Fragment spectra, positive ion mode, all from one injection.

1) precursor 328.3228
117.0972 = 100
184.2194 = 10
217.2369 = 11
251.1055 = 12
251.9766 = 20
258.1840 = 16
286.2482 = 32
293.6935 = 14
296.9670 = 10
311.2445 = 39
Tentative composition C20H42NO2+. Some main peaks are unassigned, so the spectrum may be mixed. RT 8.8 min.

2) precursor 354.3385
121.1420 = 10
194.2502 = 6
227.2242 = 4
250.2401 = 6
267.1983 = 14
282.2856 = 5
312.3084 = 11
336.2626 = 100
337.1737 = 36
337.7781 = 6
Tentative composition C22H44NO2+. A better scan would help confirm this. Some main peaks are unassigned, so the spectrum may be mixed. RT 8.9 min.

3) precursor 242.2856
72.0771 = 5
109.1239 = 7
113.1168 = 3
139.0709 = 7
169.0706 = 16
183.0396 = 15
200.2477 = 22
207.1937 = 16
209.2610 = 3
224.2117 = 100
Ion formula C16H36N+; adduct and structure open. Some main peaks are unassigned, so the spectrum may be mixed. RT 8.9 min.

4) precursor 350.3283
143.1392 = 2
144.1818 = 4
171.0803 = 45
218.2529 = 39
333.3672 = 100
Tentative composition C19H44NO4+. This ion alone may not settle the call. Some main peaks are unassigned, so the spectrum may be mixed. RT 8.9 min.

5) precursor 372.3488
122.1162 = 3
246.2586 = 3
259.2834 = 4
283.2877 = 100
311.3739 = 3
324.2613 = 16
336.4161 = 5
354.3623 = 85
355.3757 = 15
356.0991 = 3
Tentative composition C22H46NO3+. A better scan would help confirm this. Some main peaks are unassigned, so the spectrum may be mixed. RT 9.0 min.

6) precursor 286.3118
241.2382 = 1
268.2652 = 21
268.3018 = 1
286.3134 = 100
Tentative composition C18H40NO+. A better scan would help confirm this. RT 9.0 min.

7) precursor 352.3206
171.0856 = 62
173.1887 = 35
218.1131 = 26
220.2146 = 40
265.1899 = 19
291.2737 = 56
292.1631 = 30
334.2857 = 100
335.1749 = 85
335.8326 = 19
Ion formula C20H43NNaO2+; adduct and structure open. This ion alone may not settle the call. Some main peaks are unassigned, so the spectrum may be mixed. RT 9.0 min.

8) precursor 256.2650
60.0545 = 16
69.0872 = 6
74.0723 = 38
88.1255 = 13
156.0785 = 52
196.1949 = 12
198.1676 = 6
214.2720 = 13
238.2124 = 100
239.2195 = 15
Tentative composition C16H34NO+. A better scan would help confirm this. Some main peaks are unassigned, so the spectrum may be mixed. RT 9.1 min.

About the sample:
Source: Homo sapiens
MS platform: LTQ Orbitrap Velos
Time: 48 h
Treatment: viral protein NSP8 plasmid
Strain: HEK293T
Material: cells
Title: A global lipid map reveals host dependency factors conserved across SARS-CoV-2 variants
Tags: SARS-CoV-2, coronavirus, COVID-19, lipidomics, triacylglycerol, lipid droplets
